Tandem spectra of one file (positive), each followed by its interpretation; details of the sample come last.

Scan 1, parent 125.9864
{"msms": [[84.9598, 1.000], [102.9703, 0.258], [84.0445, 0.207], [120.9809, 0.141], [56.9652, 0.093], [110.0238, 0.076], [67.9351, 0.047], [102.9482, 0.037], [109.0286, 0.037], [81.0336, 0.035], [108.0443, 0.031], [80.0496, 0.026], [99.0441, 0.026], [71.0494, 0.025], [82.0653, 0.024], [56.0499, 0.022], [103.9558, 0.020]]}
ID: Probably not a sample metabolite as such: calcium adduct ion, CaC3H4NO2+. Estimated probability 0.65. RT 512 s.

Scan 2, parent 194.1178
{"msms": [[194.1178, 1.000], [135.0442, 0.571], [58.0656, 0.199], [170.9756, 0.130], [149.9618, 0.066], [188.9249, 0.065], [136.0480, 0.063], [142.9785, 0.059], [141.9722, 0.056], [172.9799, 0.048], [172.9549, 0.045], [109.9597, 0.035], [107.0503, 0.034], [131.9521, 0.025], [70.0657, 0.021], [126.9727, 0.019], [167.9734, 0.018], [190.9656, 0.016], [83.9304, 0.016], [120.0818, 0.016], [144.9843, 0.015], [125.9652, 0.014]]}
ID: Tentative composition C11H16NO2+. Estimated probability 0.66. RT 512 s.
Assigned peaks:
  58.0656 = C3H8N+
  135.0442 = C8H7O2+ (C3H9N lost)
  194.1178 = precursor
Possible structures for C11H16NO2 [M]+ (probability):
  0.28 (3-carboxyphenyl)methyl-trimethylazanium, C[N+](C)(C)Cc1cccc(C(=O)O)c1
  0.05 (4-carboxyphenyl)methyl-trimethylazanium, C[N+](C)(C)Cc1ccc(C(=O)O)cc1
  0.67 other

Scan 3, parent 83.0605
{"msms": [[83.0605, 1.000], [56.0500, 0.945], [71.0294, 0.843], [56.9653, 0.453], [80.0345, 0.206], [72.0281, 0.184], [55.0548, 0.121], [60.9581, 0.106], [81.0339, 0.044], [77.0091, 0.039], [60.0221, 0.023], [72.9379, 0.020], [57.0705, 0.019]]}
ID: Tentative composition C4H7N2+. Another ion of the same compound would help confirm this. RT 513 s.

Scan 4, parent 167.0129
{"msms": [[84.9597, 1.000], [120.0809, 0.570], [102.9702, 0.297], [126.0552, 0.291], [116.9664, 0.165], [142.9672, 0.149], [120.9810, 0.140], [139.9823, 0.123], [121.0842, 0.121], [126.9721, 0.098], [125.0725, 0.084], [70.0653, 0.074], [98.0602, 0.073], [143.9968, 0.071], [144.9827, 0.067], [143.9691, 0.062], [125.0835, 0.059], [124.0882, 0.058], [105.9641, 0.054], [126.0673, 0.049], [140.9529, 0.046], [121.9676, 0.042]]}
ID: Likely inorganic or metal-containing ion. A better scan would help confirm this. Estimated probability 0.78. RT 514 s.

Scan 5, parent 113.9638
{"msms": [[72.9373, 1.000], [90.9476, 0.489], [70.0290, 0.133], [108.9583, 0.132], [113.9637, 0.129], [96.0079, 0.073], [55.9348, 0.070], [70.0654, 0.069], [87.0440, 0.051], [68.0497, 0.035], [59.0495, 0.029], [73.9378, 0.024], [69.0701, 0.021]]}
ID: Probably not a sample metabolite as such: iron adduct ion, FeC2H4NO+. Estimated probability 0.97. RT 515 s.

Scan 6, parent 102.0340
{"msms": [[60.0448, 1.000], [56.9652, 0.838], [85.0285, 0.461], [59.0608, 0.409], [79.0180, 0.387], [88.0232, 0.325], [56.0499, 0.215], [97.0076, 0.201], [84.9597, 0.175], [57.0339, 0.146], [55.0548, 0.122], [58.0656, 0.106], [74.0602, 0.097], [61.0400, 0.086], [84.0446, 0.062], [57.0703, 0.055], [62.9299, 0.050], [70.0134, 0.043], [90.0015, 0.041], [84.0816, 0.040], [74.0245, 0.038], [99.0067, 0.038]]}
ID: No confident formula. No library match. RT 515 s.

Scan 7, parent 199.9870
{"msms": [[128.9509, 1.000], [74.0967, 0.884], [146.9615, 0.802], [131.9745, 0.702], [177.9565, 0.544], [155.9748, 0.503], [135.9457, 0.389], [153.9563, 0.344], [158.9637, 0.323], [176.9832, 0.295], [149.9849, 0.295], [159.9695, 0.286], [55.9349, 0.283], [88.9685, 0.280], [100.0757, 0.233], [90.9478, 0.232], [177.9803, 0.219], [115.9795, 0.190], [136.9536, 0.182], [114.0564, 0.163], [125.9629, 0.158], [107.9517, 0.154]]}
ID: Likely inorganic or metal-containing ion. Estimated probability 0.80. RT 515 s.

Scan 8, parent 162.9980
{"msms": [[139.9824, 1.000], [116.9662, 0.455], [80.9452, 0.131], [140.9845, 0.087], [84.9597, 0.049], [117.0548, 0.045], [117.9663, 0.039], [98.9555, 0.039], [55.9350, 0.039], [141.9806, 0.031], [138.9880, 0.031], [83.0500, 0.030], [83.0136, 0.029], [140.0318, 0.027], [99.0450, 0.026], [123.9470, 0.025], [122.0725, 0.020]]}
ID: Likely inorganic or metal-containing ion. Estimated probability 0.80. RT 516 s.

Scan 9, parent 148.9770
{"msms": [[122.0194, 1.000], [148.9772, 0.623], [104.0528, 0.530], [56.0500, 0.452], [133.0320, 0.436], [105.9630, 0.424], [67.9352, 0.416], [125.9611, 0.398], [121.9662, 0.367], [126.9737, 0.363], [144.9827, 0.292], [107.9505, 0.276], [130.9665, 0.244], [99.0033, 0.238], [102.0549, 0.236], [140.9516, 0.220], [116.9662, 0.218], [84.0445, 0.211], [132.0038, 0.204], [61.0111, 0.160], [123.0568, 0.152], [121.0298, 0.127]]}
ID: Likely inorganic or metal-containing ion. A better scan would help confirm this. Estimated probability 0.78. RT 517 s.

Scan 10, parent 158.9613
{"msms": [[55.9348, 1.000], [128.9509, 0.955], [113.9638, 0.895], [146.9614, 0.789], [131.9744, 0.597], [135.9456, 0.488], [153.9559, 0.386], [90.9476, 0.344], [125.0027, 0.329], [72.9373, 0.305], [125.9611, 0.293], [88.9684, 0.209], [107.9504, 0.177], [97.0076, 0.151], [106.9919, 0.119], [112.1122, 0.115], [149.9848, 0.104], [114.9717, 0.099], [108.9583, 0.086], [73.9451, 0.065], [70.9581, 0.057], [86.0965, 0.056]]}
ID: Likely inorganic or metal-containing ion. Estimated probability 0.80. RT 517 s.

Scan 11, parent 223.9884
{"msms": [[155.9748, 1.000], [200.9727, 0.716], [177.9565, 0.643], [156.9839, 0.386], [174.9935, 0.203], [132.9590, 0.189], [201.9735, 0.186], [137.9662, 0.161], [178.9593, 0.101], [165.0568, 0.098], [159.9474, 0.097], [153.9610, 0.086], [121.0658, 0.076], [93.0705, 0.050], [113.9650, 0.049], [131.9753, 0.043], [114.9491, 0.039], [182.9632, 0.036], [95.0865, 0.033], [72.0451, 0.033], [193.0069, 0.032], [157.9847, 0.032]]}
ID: Likely inorganic or metal-containing ion. Estimated probability 0.80. RT 518 s.

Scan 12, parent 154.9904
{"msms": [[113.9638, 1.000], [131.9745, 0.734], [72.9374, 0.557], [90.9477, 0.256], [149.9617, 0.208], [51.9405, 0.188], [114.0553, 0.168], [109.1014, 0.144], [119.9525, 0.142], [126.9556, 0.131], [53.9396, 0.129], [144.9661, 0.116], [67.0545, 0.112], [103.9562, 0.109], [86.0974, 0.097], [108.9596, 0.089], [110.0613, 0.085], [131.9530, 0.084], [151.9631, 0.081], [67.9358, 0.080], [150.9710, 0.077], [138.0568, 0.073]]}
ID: Likely inorganic or metal-containing ion. Estimated probability 0.80. RT 519 s.

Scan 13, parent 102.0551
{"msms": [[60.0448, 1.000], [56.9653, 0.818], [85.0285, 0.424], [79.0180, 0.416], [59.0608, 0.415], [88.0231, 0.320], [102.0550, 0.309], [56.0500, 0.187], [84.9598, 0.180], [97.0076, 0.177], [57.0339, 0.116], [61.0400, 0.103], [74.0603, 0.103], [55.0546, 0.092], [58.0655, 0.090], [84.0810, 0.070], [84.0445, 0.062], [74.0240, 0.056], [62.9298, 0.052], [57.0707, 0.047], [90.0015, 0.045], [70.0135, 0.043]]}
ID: The ion is C4H8NO2+. RT 520 s.

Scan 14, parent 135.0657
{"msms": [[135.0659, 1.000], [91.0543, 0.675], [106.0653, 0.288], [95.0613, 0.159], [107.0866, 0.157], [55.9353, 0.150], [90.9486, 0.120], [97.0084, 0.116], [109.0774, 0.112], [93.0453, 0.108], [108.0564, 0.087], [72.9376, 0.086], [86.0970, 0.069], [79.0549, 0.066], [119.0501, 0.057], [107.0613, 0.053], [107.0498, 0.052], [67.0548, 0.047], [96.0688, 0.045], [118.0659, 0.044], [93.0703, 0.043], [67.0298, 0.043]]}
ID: Tentative composition C6H7N4+. A better scan would help confirm this. RT 521 s.

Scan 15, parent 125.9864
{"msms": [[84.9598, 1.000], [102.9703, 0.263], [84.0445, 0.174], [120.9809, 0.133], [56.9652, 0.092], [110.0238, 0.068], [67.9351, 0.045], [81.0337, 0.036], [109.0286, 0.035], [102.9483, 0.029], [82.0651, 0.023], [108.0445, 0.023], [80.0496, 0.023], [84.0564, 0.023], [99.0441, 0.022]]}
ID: Probably not a sample metabolite as such: calcium adduct ion, CaC3H4NO2+. Estimated probability 0.65. RT 522 s.

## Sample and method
Species: Mus musculus
Acquired on: Q-Exactive
Preparation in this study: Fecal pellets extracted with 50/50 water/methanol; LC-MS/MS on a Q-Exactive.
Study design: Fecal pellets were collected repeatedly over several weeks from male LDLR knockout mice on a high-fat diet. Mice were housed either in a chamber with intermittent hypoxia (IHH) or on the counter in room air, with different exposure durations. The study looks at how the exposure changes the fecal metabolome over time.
Treatment: room air control
Medium: high-fat diet
Setting: On counter
Extract: 50/50 water/methanol
Time: collection 13
Dose: 6 weeks
Material: feces
Genotype: LDLR knockout
Cage: 8
Latitude and longitude as deposited: 32.84 N, 117.26 W
Title: Mouse Fecal Metabolites
